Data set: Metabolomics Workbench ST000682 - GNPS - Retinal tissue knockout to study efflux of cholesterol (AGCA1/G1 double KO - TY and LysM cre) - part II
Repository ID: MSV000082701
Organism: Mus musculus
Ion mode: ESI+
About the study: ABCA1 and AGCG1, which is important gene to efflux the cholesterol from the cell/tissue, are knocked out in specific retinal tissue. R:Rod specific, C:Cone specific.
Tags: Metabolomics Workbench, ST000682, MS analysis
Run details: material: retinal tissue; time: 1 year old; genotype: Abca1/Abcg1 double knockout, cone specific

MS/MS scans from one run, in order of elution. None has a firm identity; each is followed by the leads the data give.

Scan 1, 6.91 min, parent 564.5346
(564.535,26) C36H70NO3+ (precursor)
(546.524,100) C36H68NO2+ loss of H2O
(528.514,12) C36H66NO+ loss of 2 H2O
(516.513,4)
(280.264,12) C18H34NO+
(262.253,69) C18H32N+
(250.254,7) C17H32N+
What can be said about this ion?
A weak lead: Cer 36:2;O2, C36H69NO3, [M+H]+.

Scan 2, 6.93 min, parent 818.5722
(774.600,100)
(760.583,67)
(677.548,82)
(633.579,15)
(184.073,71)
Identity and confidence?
Composition C47H81NO8P+; not identified further.

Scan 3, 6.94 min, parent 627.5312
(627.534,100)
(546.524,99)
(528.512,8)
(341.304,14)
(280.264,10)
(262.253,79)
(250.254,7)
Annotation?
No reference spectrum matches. Ranked ion formulas (unconfirmed): C36H71N2O6+, score 0.62. If C36H71N2O6+: fragment formulas: 341.304 C21H41O3+, 280.264 C18H34NO+, 262.253 C18H32N+, 250.254 C17H32N+.

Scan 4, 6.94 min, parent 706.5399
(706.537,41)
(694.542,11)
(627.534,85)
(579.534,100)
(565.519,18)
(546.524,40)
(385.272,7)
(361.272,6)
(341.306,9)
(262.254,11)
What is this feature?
Best ion formula, uncertain: C45H72NO5+. This scan alone may not settle the call.

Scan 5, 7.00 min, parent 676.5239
(676.529,100) C37H75NO7P+ (precursor)
(658.517,2)
(622.588,17)
(535.509,16) C35H67O3+
(436.284,3) C21H43NO6P+
(392.293,4) C20H43NO4P+
(364.263,24)
(313.275,50) C19H37O3+
(285.243,7) C17H33O3+
(279.269,2) C19H35O+
What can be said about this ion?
A weak lead: PE O-32:1, C37H74NO7P, [M+H]+.

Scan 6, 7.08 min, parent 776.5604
(776.558,84) C45H79NO7P+ (precursor)
(774.087,6)
(758.548,17) C45H77NO6P+ loss of H2O
(635.538,78)
(508.282,24) C27H43NO6P+
(466.330,7)
(392.291,94) C20H43NO4P+
(385.273,100)
(307.300,14) C21H39O+
(294.316,10) C20H40N+
Annotation?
A weak lead: PE O-40:7, C45H78NO7P, [M+H]+.

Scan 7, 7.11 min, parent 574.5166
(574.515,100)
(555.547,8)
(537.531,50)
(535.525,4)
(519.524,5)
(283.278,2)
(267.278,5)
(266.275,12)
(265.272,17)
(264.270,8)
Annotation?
Composition C35H69NNaO3+; not identified further. This ion alone may not settle the call.

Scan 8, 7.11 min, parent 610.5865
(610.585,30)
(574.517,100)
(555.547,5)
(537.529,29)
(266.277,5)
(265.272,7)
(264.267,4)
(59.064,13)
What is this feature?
Reads as inorganic or metal-containing ion.

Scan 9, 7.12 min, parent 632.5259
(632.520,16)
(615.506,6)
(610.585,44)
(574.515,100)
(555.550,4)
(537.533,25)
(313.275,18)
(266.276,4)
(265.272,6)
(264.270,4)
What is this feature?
Best ion formula, uncertain: C39H70NO5+. This scan alone may not settle the call.

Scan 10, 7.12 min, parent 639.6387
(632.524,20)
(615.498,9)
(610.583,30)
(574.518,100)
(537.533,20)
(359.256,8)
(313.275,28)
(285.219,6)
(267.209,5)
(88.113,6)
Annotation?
Best ion formula, uncertain: C40H83N2O3+. Some main peaks are unassigned, so the spectrum may be mixed.

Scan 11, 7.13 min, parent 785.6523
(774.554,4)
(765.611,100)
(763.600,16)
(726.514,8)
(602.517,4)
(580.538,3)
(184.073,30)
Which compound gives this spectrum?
Best ion formula, uncertain: C45H90N2O6P+.

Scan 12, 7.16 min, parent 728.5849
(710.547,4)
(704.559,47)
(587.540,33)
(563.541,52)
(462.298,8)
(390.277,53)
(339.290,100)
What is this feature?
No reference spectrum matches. Ranked ion formulas (unconfirmed): C45H78NO6+, score 0.19.

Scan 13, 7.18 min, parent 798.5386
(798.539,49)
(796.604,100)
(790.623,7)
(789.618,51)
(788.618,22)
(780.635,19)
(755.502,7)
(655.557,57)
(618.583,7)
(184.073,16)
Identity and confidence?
Best ion formula, uncertain: C45H78NNaO7P+. This scan alone may not settle the call. Some main peaks are unassigned, so the spectrum may be mixed.

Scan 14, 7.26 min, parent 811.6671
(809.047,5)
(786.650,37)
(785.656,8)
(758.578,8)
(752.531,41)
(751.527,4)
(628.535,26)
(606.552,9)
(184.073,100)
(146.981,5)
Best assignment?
Likely formula C47H91N2O6P ([M+H]+, ion C47H92N2O6P+).

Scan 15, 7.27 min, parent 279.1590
(279.160,12) C16H23O4+ (precursor)
(205.086,18) C12H13O3+ loss of C4H10O
(149.024,100) C8H5O3+
(121.029,8) C7H5O2+
What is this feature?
[M+H]+ of C16H22O4; a weak lead is Dibutyl phthalate, CCCCOC(=O)c1ccccc1C(=O)OCCCC or something close to it.
Ranked candidates for C16H22O4 [M+H]+: 41% Dibutyl phthalate, CCCCOC(=O)c1ccccc1C(=O)OCCCC; 10% Octyl hydrogen phthalate, CCCCCCCCOC(=O)c1ccccc1C(=O)O; 9% Butyl isobutyl phthalate, CCCCOC(=O)c1ccccc1C(=O)OCC(C)C; 8% Diisobutyl phthalate, CC(C)COC(=O)c1ccccc1C(=O)OCC(C)C; 32% other

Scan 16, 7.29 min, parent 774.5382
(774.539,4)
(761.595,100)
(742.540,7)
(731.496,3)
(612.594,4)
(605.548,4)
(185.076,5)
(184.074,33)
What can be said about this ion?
Composition C43H78NNaO7P+; not identified further. This ion alone may not settle the call. Some main peaks are unassigned, so the spectrum may be mixed.

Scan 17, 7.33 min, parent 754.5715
(754.574,100) C43H81NO7P+ (precursor)
(746.572,3)
(613.555,64) C41H73O3+
(605.552,97) C39H73O4+
Identity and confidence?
Best ion formula, uncertain: C43H81NO7P+.

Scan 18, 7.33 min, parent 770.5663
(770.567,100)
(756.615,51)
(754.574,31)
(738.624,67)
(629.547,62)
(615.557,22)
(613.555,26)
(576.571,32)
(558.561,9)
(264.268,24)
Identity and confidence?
Best ion formula, uncertain: C41H82NNaO8P+.

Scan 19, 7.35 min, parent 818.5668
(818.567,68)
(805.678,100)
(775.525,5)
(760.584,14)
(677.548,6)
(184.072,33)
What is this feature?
Best ion formula, uncertain: C45H82NNaO8P+.

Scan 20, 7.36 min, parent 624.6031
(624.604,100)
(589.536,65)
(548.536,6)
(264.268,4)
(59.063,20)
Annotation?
Reads as inorganic or metal-containing ion.

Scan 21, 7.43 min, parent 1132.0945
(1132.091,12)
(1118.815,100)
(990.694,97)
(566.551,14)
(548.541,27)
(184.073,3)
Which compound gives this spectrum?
Composition C72H143N2O6+; not identified further. This ion alone may not settle the call. Some main peaks are unassigned, so the spectrum may be mixed.

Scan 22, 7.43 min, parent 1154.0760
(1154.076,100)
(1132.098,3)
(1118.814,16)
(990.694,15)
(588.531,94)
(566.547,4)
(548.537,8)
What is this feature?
Composition C72H142N2NaO6+; not identified further. This ion alone may not settle the call. Some main peaks are unassigned, so the spectrum may be mixed.

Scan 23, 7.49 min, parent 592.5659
(592.564,28) C38H74NO3+ (precursor)
(574.554,100) C38H72NO2+ loss of H2O
(556.544,11) C38H70NO+ loss of 2 H2O
(280.263,8) C18H34NO+
(262.252,50) C18H32N+
(250.253,5) C17H32N+
What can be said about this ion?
A weak lead: Cer 38:2;O2, C38H73NO3, [M+H]+.

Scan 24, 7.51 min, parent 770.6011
(770.604,80) C42H86NNaO7P+ (precursor)
(711.531,15) C39H77NaO7P+ loss of C3H9N
(704.561,89) C39H79NO7P+ loss of C3H7Na
(686.554,3)
(563.540,23)
(392.294,38)
(313.275,100) C19H37O3+
(307.300,6) C21H39O+
(294.318,7)
(257.248,3)
What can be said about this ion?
A weak lead: PC O-34:0, C42H86NO7P, [M+Na]+. This ion alone may not settle the call.

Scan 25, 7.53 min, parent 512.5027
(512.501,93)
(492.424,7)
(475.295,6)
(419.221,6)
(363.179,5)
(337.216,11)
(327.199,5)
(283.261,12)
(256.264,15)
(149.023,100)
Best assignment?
Best ion formula, uncertain: C32H66NO3+.

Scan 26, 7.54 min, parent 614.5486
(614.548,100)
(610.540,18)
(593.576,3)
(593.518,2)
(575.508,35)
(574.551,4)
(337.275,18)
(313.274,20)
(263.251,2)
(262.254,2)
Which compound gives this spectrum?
Composition C38H73NNaO3+; not identified further. This ion alone may not settle the call.

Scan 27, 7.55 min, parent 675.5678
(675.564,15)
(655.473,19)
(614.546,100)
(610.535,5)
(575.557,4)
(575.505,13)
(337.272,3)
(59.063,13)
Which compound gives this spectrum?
Reads as inorganic or metal-containing ion.

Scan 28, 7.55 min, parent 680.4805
(680.479,22) C42H67NO4P+ (precursor)
(663.451,100) C42H64O4P+ loss of NH3
(614.548,4)
(607.389,53) C38H56O4P+ loss of C4H11N
(551.327,36) C34H48O4P+
(495.265,25) C30H40O4P+
(439.204,7) C26H32O4P+
Identity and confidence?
Likely Tris(2,4-di-tert-butylphenyl)phosphate, CC(C)(C)c1ccc(OP(=O)(Oc2ccc(C(C)(C)C)cc2C(C)(C)C)Oc2ccc(C(C)(C)C)cc2C(C)(C)C)c(C(C)(C)C)c1 (C42H63O4P, [M+NH4]+).
Ranked candidates for C42H63O4P [M+NH4]+: 73% Tris(2,4-di-tert-butylphenyl)phosphate, CC(C)(C)c1ccc(OP(=O)(Oc2ccc(C(C)(C)C)cc2C(C)(C)C)Oc2ccc(C(C)(C)C)cc2C(C)(C)C)c(C(C)(C)C)c1; 4% tris(3,5-ditert-butylphenyl) phosphate, CC(C)(C)c1cc(OP(=O)(Oc2cc(C(C)(C)C)cc(C(C)(C)C)c2)Oc2cc(C(C)(C)C)cc(C(C)(C)C)c2)cc(C(C)(C)C)c1; 23% other

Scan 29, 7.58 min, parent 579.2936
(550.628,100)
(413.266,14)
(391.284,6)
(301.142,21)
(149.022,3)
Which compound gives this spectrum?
Likely formula C32H44O8 ([M+Na]+, ion C32H44NaO8+). Some main peaks are unassigned, so the spectrum may be mixed.

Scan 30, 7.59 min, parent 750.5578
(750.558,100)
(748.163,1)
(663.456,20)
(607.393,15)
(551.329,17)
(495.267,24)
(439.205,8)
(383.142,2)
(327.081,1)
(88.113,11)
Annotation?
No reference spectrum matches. Ranked ion formulas (unconfirmed): C47H77NO4P+, score 0.08. Low-mass fragments fit 88.113 C5H14N+.

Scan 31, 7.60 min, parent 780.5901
(780.589,100) C45H83NO7P+ (precursor)
(778.101,2)
(774.637,6)
(762.582,4) C45H81NO6P+ loss of H2O
(750.560,12) C44H79O7P+•
(639.571,29) C43H75O3+
(512.315,8) C27H47NO6P+
(392.292,39) C20H43NO4P+
(389.305,65) C25H41O3+
(307.300,3) C21H39O+
Annotation?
A weak lead: PE O-40:5, C45H82NO7P, [M+H]+.

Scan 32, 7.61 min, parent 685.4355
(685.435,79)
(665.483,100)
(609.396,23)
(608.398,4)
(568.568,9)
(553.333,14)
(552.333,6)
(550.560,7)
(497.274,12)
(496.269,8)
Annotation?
Composition C42H63NaO4P+; not identified further. This scan alone may not settle the call.

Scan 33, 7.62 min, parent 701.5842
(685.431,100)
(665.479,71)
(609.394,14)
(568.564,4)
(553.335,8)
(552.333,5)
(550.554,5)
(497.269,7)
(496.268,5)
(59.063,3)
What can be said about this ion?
Best ion formula, uncertain: C43H77N2O5+. This ion alone may not settle the call. Some main peaks are unassigned, so the spectrum may be mixed.

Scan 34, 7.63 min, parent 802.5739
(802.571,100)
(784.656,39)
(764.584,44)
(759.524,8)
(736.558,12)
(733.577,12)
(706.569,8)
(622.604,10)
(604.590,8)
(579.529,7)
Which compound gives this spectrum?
Composition C45H82NNaO7P+; not identified further. This ion alone may not settle the call.
